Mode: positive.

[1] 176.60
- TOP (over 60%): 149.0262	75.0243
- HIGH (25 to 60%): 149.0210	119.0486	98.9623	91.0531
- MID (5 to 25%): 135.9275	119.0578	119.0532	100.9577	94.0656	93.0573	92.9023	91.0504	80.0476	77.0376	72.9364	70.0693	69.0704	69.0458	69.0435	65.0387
Likely inorganic or metal-containing ion. A better scan would help confirm this. RT = 12.8 min

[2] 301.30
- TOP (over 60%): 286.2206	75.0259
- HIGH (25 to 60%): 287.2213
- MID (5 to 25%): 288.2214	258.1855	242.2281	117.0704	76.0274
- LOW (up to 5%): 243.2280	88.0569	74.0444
Unknown. RT = 12.7 min

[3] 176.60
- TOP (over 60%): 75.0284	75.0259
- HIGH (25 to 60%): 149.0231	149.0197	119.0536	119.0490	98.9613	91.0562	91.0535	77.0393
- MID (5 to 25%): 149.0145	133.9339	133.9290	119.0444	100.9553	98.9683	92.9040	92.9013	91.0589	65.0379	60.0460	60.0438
Likely inorganic or metal-containing ion. A better scan would help confirm this. RT = 12.7 min

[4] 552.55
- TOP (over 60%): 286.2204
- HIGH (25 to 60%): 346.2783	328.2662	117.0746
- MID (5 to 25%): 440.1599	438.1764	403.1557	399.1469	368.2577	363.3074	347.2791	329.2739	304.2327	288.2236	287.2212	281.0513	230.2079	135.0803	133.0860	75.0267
Fragments with one fitting formula: 135.0803 C9H11O+, 133.0860 C6H13O3+. RT = 12.8 min

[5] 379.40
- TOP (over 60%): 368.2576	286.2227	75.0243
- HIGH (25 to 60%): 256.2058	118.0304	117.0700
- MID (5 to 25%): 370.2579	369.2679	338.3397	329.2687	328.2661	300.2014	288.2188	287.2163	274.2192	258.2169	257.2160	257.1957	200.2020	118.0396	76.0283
Fragments with one fitting formula: 118.0396 C6H4N3+, 117.0700 C9H9+. RT = 12.7 min

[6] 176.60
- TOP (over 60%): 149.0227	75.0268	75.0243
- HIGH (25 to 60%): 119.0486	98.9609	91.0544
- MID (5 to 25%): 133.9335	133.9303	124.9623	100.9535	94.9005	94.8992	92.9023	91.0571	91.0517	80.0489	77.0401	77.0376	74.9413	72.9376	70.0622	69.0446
Likely inorganic or metal-containing ion. A better scan would help confirm this. RT = 12.7 min

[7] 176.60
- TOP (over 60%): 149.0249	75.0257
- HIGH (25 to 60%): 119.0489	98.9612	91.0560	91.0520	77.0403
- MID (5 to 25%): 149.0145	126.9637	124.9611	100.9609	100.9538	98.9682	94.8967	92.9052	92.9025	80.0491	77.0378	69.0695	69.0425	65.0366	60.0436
Likely inorganic or metal-containing ion. A better scan would help confirm this. RT = 12.7 min

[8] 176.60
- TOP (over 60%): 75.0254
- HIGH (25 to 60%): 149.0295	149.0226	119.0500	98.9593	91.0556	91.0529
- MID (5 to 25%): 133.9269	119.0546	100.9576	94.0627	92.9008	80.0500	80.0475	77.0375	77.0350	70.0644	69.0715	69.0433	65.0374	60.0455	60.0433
Likely inorganic or metal-containing ion. A better scan would help confirm this. RT = 12.8 min

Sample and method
Source given for the study: Water
Material: drinking water passive sampler extract
Method: in-house method, reversed-phase LC-HRMS
